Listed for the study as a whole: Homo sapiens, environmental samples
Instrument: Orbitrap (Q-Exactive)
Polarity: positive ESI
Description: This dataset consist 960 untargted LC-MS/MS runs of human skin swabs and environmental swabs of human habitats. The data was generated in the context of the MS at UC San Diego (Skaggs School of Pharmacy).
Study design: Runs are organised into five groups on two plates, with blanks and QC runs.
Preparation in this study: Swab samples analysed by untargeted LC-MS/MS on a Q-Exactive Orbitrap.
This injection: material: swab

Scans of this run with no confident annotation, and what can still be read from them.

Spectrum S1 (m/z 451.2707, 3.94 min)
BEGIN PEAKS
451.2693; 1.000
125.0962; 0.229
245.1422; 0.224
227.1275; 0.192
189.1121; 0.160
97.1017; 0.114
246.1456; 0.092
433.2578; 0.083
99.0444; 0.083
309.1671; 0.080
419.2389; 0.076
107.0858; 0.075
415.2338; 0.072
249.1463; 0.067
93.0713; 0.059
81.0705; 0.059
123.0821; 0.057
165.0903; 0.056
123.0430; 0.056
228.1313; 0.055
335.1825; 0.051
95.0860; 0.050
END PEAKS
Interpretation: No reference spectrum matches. No formula scored well. Fragments with one fitting formula: 125.0962 C8H13O+, 107.0858 C8H11+, 99.0444 C5H7O2+, 97.1017 C7H13+, 95.0860 C7H11+, 81.0705 C6H9+.

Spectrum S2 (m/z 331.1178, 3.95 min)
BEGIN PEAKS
331.1173; 1.000 C18H19O6+ (precursor)
167.0702; 0.423 C9H11O3+ (C9H8O3 lost)
137.0597; 0.409 C8H9O2+ (C10H10O4 lost)
217.0839; 0.138
149.0599; 0.102 C9H9O2+ (C9H10O4 lost)
211.0757; 0.101 C14H11O2+ (C4H8O4 lost)
288.0982; 0.098 C16H16O5+•
95.0860; 0.082 C7H11+
107.0859; 0.081 C8H11+
271.0967; 0.075 C16H15O4+ (C2H4O2 lost)
81.0705; 0.073 C6H9+
198.1857; 0.071
123.1185; 0.067
212.2006; 0.065
183.0830; 0.061
93.0712; 0.060
175.0759; 0.060 C11H11O2+ (C7H8O4 lost)
253.0897; 0.055
109.0663; 0.054
99.0454; 0.053
303.1272; 0.053
243.1047; 0.052
END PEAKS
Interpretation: Ion C18H19O6+, likely [M+H]+ of C18H18O6; structure open.

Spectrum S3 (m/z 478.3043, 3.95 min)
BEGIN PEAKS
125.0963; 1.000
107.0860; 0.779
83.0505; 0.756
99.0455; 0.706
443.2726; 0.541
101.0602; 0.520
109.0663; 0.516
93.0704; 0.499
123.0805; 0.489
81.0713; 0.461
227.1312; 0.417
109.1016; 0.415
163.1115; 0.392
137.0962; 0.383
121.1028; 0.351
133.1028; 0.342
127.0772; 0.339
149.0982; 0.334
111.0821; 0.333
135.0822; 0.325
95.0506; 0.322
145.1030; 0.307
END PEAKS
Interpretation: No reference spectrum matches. No formula scored well. Fragments with one fitting formula: 137.0962 C9H13O+, 125.0963 C8H13O+, 123.0805 C8H11O+, 109.1016 C8H13+, 107.0860 C8H11+, 101.0602 C5H9O2+, 93.0704 C7H9+.

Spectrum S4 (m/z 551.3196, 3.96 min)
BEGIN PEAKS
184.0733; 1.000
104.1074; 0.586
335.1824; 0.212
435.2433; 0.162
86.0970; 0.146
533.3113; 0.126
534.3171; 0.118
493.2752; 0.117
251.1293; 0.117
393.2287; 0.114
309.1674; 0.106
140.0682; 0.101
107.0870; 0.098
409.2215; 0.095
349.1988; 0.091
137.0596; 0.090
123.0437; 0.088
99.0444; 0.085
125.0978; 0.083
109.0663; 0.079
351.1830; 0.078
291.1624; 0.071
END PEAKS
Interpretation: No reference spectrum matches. No formula scored well. Neutral losses: H2O to 533.3113. Fragments with one fitting formula: 104.1074 C5H14NO+, 99.0444 C5H7O2+, 86.0970 C5H12N+.

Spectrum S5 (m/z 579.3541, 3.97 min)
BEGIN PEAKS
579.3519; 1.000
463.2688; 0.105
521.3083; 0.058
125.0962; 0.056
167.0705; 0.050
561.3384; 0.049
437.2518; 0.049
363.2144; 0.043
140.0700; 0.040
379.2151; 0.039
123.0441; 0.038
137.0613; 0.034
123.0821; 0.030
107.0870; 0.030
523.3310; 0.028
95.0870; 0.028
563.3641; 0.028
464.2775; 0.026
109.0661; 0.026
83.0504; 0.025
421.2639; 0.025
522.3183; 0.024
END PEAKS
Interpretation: Best ion formula, uncertain: C32H51O9+. This scan alone may not settle the call.

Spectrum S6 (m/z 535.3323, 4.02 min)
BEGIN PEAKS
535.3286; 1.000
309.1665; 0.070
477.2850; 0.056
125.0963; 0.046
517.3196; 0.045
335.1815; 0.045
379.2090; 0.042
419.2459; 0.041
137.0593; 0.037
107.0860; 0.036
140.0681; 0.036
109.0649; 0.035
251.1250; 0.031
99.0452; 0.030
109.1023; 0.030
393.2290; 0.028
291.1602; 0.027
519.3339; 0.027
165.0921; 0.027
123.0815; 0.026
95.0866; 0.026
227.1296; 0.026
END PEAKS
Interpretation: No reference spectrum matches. No formula scored well. Fragments with one fitting formula: 125.0963 C8H13O+, 109.0649 C7H9O+, 107.0860 C8H11+.

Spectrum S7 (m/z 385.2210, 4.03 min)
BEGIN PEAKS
284.2581; 1.000
95.0860; 0.575 C7H11+
266.2475; 0.517
385.2212; 0.358 C20H33O7+ (precursor)
125.0962; 0.282 C8H13O+
97.1016; 0.232 C7H13+
189.1121; 0.229 C9H17O4+ (C11H16O3 lost)
83.0861; 0.159 C6H11+
109.1014; 0.128 C8H13+
107.0859; 0.126 C8H11+
282.2422; 0.119
227.1278; 0.118 C12H19O4+ (C8H14O3 lost)
99.0445; 0.115 C5H7O2+
111.0806; 0.094 C7H11O+
137.0598; 0.090 C8H9O2+
81.0704; 0.086 C6H9+
159.1035; 0.085
123.0806; 0.074 C8H11O+
93.0713; 0.068
167.0702; 0.063 C9H11O3+
175.0987; 0.062
97.0653; 0.059 C6H9O+
END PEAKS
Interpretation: Best ion formula, uncertain: C20H33O7+. Another ion of the same compound would help confirm this.

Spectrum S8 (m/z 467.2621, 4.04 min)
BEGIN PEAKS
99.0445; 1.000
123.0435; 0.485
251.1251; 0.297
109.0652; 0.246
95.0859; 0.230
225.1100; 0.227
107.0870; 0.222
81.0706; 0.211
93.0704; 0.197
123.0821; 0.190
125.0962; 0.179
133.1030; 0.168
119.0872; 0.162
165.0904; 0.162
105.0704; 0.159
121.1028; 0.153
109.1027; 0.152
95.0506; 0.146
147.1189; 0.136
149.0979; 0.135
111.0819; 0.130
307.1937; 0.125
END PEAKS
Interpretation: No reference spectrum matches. No formula scored well. Fragments with one fitting formula: 125.0962 C8H13O+, 109.0652 C7H9O+, 105.0704 C8H9+, 99.0445 C5H7O2+, 95.0859 C7H11+, 93.0704 C7H9+, 81.0706 C6H9+.

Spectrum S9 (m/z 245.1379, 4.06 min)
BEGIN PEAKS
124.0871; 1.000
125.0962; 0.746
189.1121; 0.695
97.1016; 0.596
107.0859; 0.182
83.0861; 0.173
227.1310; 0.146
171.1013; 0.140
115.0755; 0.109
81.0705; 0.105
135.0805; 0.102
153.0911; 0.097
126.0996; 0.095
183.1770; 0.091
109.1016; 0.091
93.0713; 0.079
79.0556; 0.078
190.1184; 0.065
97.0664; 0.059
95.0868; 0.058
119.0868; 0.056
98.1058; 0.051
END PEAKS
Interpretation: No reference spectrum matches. No formula scored well. Neutral losses: C6H10O5 to 83.0861. Fragments with one fitting formula: 125.0962 C8H13O+, 124.0871 C6H10N3+, 115.0755 C6H11O2+, 109.1016 C8H13+, 107.0859 C8H11+, 97.1016 C7H13+, 83.0861 C6H11+, 81.0705 C6H9+.

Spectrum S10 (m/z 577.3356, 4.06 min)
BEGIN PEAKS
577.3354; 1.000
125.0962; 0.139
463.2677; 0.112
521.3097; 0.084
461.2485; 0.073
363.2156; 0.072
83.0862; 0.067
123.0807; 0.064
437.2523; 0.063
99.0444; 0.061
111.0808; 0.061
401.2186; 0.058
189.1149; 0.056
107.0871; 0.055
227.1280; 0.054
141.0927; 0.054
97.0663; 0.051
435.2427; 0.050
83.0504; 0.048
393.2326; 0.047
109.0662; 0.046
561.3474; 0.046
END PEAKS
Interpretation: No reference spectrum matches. No formula scored well. Fragments with one fitting formula: 125.0962 C8H13O+, 123.0807 C8H11O+, 111.0808 C7H11O+, 99.0444 C5H7O2+, 83.0862 C6H11+.

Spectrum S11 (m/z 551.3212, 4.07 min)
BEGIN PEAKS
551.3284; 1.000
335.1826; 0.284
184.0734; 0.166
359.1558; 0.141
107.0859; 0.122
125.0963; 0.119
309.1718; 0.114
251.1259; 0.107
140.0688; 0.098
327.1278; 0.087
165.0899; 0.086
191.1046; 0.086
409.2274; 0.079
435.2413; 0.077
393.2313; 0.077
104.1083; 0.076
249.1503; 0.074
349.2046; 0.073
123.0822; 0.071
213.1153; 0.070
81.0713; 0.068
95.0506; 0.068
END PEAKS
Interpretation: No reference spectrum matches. No formula scored well. Fragments with one fitting formula: 125.0963 C8H13O+, 107.0859 C8H11+.

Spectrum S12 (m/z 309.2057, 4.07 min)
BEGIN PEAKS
293.2104; 1.000
291.2003; 0.396
309.2096; 0.351 C18H29O4+ (precursor)
125.0962; 0.350 C8H13O+ (C10H16O3 lost)
163.1118; 0.338 C11H15O+ (C7H14O3 lost)
107.0860; 0.329 C8H11+
99.0809; 0.327 C6H11O+
275.2047; 0.327
81.0705; 0.323 C6H9+
95.0860; 0.307 C7H11+
93.0704; 0.275 C7H9+
109.1015; 0.274 C8H13+
95.0496; 0.273 C6H7O+
123.0806; 0.259 C8H11O+ (C10H18O3 lost)
151.1116; 0.243 C10H15O+ (C8H14O3 lost)
99.0445; 0.226 C5H7O2+
121.1012; 0.217 C9H13+ (C9H16O4 lost)
133.1012; 0.195 C10H13+ (C8H16O4 lost)
119.0858; 0.190 C9H11+ (C9H18O4 lost)
137.0959; 0.189 C9H13O+ (C9H16O3 lost)
149.0962; 0.183 C10H13O+ (C8H16O3 lost)
193.1223; 0.181 C12H17O2+ (C6H12O2 lost)
END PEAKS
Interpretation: Ion formula C18H29O4+; adduct and structure open.

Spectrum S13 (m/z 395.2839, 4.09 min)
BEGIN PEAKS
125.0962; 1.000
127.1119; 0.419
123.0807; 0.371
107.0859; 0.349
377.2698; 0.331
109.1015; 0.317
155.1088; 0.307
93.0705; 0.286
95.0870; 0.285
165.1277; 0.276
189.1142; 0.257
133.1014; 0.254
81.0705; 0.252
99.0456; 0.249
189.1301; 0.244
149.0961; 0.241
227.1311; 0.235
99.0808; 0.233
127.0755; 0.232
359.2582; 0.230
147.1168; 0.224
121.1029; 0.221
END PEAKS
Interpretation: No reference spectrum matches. No formula scored well. Fragments with one fitting formula: 165.1277 C11H17O+, 149.0961 C10H13O+, 147.1168 C11H15+, 133.1014 C10H13+, 127.1119 C8H15O+, 127.0755 C7H11O2+, 125.0962 C8H13O+, 123.0807 C8H11O+, 109.1015 C8H13+, 107.0859 C8H11+, 99.0808 C6H11O+, 93.0705 C7H9+, 81.0705 C6H9+.

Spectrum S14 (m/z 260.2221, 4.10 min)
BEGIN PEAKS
88.0762; 1.000 C4H10NO+ (C10H20O2 lost)
199.1691; 0.521 C12H23O2+ (C2H7NO lost)
260.2218; 0.363 C14H30NO3+ (precursor)
106.0866; 0.322 C4H12NO2+ from *N(CCO)CCO
200.1724; 0.080
89.0794; 0.047
169.0413; 0.032
116.0707; 0.030
END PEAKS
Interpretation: [M+H]+ of C14H29NO3, probably N,N-bis(2-hydroxyethyl)decanamide, CCCCCCCCCC(=O)N(CCO)CCO. Class: Fatty Acyls.
Chance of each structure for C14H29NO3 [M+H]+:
N,N-bis(2-hydroxyethyl)decanamide, CCCCCCCCCC(=O)N(CCO)CCO: 0.76
not listed: 0.24

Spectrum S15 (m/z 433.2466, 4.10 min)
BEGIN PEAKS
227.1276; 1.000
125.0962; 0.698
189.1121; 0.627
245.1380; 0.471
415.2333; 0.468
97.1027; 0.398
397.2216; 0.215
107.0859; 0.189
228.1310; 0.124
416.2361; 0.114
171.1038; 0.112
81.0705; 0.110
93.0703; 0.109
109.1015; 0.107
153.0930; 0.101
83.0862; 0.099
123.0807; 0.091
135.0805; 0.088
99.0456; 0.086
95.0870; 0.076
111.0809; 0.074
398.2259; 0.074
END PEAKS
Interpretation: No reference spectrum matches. No formula scored well. Fragments with one fitting formula: 135.0805 C9H11O+, 125.0962 C8H13O+, 123.0807 C8H11O+, 111.0809 C7H11O+, 109.1015 C8H13+, 107.0859 C8H11+, 93.0703 C7H9+, 83.0862 C6H11+, 81.0705 C6H9+.

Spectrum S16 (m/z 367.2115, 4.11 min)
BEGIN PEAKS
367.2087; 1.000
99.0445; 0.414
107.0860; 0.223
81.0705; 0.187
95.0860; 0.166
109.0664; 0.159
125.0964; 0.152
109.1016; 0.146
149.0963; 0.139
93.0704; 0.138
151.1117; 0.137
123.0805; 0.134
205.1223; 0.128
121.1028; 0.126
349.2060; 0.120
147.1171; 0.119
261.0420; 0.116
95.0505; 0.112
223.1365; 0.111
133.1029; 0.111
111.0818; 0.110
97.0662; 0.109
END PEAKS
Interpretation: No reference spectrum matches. Candidate ion formulas, none certain: C20H31O6+ (64% of fragment height). Fragments with one fitting formula: 151.1117 C10H15O+, 149.0963 C10H13O+, 147.1171 C11H15+, 125.0964 C8H13O+, 123.0805 C8H11O+, 109.1016 C8H13+, 107.0860 C8H11+, 99.0445 C5H7O2+, 95.0860 C7H11+, 93.0704 C7H9+, 81.0705 C6H9+.

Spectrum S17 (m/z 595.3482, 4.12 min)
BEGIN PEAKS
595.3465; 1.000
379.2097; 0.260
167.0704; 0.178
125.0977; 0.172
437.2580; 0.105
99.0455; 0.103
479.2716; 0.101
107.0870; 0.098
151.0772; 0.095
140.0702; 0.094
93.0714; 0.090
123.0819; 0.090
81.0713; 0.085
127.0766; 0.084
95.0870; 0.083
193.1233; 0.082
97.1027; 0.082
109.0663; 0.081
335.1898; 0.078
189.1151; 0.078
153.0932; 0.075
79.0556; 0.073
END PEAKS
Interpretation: Best ion formula, uncertain: C30H52NaO10+. This scan alone may not settle the call.

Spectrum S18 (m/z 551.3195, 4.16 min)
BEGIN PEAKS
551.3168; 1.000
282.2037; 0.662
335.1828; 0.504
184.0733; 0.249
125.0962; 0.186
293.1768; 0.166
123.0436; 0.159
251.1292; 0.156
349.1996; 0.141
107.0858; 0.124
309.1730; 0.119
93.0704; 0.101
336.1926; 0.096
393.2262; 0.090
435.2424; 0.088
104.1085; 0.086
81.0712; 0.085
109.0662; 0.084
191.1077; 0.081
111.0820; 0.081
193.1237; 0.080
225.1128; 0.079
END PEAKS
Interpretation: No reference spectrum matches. No formula scored well. Fragments with one fitting formula: 125.0962 C8H13O+, 107.0858 C8H11+, 93.0704 C7H9+.

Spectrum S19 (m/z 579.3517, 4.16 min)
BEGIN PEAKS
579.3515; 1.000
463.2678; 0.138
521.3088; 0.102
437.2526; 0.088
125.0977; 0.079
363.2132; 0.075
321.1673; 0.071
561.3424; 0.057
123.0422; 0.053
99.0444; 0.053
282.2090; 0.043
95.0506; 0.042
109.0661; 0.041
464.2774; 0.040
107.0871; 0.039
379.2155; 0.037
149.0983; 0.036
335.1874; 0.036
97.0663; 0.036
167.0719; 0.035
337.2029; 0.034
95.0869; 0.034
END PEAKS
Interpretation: Best ion formula, uncertain: C32H51O9+. This scan alone may not settle the call.

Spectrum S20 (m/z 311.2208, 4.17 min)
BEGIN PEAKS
293.2107; 1.000 C18H29O3+ (H2O lost)
166.9562; 0.721
99.0809; 0.414 C6H11O+
139.1117; 0.391 C9H15O+ (C9H16O3 lost)
109.1015; 0.386 C8H13+
151.1117; 0.356 C10H15O+ (C8H16O3 lost)
275.2001; 0.354 C18H27O2+ (2 H2O lost)
100.0220; 0.352
95.0860; 0.348 C7H11+
311.2203; 0.309 C18H31O4+ (precursor)
118.0323; 0.298
116.0167; 0.289
93.0703; 0.289 C7H9+
155.1065; 0.270 C9H15O2+ (C9H16O2 lost)
168.9545; 0.265
125.0963; 0.254 C8H13O+ (C10H18O3 lost)
81.0704; 0.253 C6H9+
107.0859; 0.228 C8H11+
294.2146; 0.228
123.0821; 0.218
119.0858; 0.196 C9H11+ (C9H20O4 lost)
177.1275; 0.191 C12H17O+ (C6H14O3 lost)
END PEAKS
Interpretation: Best ion formula, uncertain: C18H31O4+.

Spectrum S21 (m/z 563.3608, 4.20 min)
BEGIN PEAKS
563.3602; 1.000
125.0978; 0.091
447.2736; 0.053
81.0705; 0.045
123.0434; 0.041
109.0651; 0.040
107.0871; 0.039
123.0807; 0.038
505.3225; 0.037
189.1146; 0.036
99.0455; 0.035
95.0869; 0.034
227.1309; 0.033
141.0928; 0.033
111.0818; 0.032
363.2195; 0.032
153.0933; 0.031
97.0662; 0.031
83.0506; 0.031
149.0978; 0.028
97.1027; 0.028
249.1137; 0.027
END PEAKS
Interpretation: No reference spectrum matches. No formula scored well. Fragments with one fitting formula: 123.0807 C8H11O+, 109.0651 C7H9O+, 81.0705 C6H9+.

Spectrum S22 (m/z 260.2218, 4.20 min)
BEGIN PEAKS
106.0866; 1.000 C4H12NO2+ from *N(CCO)CCO
88.0762; 0.521 C4H10NO+ (C10H20O2 lost)
199.1692; 0.235 C12H23O2+ (C2H7NO lost)
260.2219; 0.183 C14H30NO3+ (precursor)
107.0899; 0.051
200.1727; 0.037
242.2112; 0.032
END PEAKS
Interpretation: [M+H]+ of C14H29NO3, probably N,N-bis(2-hydroxyethyl)decanamide, CCCCCCCCCC(=O)N(CCO)CCO.
Chance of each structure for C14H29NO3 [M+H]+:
N,N-bis(2-hydroxyethyl)decanamide, CCCCCCCCCC(=O)N(CCO)CCO: 0.77
not listed: 0.23
